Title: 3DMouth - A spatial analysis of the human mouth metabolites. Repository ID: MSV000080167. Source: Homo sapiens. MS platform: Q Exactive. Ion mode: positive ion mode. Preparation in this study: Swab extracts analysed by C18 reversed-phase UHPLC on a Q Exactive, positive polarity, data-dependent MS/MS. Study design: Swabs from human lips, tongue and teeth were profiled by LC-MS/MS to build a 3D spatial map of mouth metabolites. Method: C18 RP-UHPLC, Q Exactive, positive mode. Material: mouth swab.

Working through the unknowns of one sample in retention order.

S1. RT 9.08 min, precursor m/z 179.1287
179.1306 : 51.7 "precursor"
139.9877 : 32.3
139.0977 : 36.5 "C6H11N4+ (loss of C3H4)"
138.1023 : 37.0 "C7H12N3+ (loss of C2H3N)"
137.0820 : 100.0 "C6H9N4+ (loss of C3H6)"
136.0868 : 33.7 "C7H10N3+ (loss of C2H5N)"
119.0492 : 22.5
116.9720 : 79.3
112.0872 : 23.3 "C5H10N3+ (loss of C4H5N)"
111.9686 : 18.3
111.0917 : 15.7 "C6H11N2+ (loss of C3H4N2)"
110.0716 : 27.1 "C5H8N3+ (loss of C4H7N)"
97.0764 : 29.8 "C5H9N2+ (loss of C4H6N2)"
95.0608 : 31.5 "C5H7N2+ (loss of C4H8N2)"
ID: Ion formula C9H15N4+; adduct and structure open. A better scan would help confirm this.

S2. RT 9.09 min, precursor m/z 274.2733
274.2734 : 100.0 "precursor"
256.2631 : 6.3 "C16H34NO+ (loss of H2O)"
236.8805 : 1.7
228.2353 : 4.2 "C14H30NO+ (loss of C2H6O)"
210.2214 : 10.9 "C14H28N+ (loss of C2H8O2)"
150.1041 : 1.3
138.1044 : 1.7
134.0341 : 3.4
124.0879 : 1.3
111.0931 : 3.0
110.0720 : 1.4
106.0864 : 5.4 "C4H12NO2+"
102.0924 : 1.6 "C5H12NO+"
88.0761 : 7.3 "C4H10NO+"
ID: Tentative composition C16H36NO2+.
Structure candidates, most likely first: Palmitic acid, CCCCCCCCCCCCCCCC(=O)O as [M+NH4]+: 26% | Lauryldiethanolamine, CCCCCCCCCCCCN(CCO)CCO as [M+H]+: 10% | not listed: 64%

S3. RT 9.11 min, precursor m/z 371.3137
327.2271 : 30.3
184.8909 : 4.4
179.0826 : 4.7
151.0866 : 15.8
148.0704 : 10.9
147.0650 : 100.0 "C6H11O4+"
130.0595 : 7.1
129.0546 : 80.5 "C6H9O3+"
111.0444 : 57.7 "C6H7O2+"
101.0600 : 53.9 "C5H9O2+"
90.9771 : 23.9
85.0772 : 10.0
83.0499 : 5.8 "C5H7O+"
ID: Tentatively Di(2-ethylhexyl) adipate, CCCCC(CC)COC(=O)CCCCC(=O)OCC(CC)CCCC (C22H42O4, [M+H]+).
Structure candidates for C22H42O4 [M+H]+, most likely first: Di(2-ethylhexyl) adipate, CCCCC(CC)COC(=O)CCCCC(=O)OCC(CC)CCCC: 69% | bis(2,2,4-trimethylpentyl) hexanedioate, CC(C)CC(C)(C)COC(=O)CCCCC(=O)OCC(C)(C)CC(C)C: 5% | Dioctyl adipate, CCCCCCCCOC(=O)CCCCC(=O)OCCCCCCCC: 4% | not listed: 22%

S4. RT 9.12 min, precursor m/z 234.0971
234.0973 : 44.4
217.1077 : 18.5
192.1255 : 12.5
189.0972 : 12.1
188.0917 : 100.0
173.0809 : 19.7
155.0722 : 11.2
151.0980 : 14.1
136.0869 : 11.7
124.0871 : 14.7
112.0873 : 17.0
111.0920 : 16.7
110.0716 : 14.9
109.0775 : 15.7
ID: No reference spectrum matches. Tentative formulas, best first: C9H16NO6+ (score 0.63, explains 54%). Top candidate: [M+H]+ of C9H15NO6. Assuming C9H16NO6+: peaks explained: 188.0917 C8H14NO4+, 173.0809 C8H13O4+, 155.0722 C8H11O3+, 151.0980 C6H15O4+. Precursor loses CH2O2 to 188.0917.

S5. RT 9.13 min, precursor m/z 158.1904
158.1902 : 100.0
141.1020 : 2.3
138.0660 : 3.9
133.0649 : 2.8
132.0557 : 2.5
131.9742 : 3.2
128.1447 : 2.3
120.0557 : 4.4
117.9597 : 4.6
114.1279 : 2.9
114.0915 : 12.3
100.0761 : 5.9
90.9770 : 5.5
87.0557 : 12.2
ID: Tentative composition C10H24N+. This spectrum alone may not be enough to confirm it.

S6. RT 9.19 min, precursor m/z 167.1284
167.1290 : 42.9 "precursor"
150.1025 : 34.4 "C8H12N3+ (loss of NH3)"
126.1026 : 21.2 "C6H12N3+ (loss of C2H3N)"
125.1071 : 10.6 "C7H13N2+ (loss of CH2N2)"
125.0822 : 100.0 "C5H9N4+ (loss of C3H6)"
124.0870 : 22.7 "C6H10N3+ (loss of C2H5N)"
111.0919 : 53.7 "C6H11N2+ (loss of C2H4N2)"
110.0717 : 14.1 "C5H8N3+ (loss of C3H7N)"
109.0763 : 39.5 "C6H9N2+ (loss of C2H6N2)"
98.0716 : 11.6 "C4H8N3+ (loss of C4H7N)"
97.0764 : 13.1 "C5H9N2+ (loss of C3H6N2)"
85.0765 : 15.4 "C4H9N2+ (loss of C4H6N2)"
84.0813 : 13.0 "C5H10N+ (loss of C3H5N3)"
83.0609 : 13.0 "C4H7N2+ (loss of C4H8N2)"
ID: C8H15N4+; most likely C8H14N4 as [M+H]+. No structure assigned.

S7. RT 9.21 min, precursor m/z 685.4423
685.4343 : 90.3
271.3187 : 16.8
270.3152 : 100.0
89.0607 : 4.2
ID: Tentative composition C42H63NaO4P+. Another ion of the same compound would help confirm this. Some main peaks are unassigned, so the spectrum may be mixed.

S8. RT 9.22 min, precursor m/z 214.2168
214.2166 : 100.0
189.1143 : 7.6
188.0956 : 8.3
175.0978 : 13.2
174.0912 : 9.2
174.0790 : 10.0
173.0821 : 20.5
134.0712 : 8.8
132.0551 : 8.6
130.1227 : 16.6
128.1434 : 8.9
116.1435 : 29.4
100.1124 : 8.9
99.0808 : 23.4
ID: C13H28NO+; most likely C13H27NO as [M+H]+. No structure assigned.
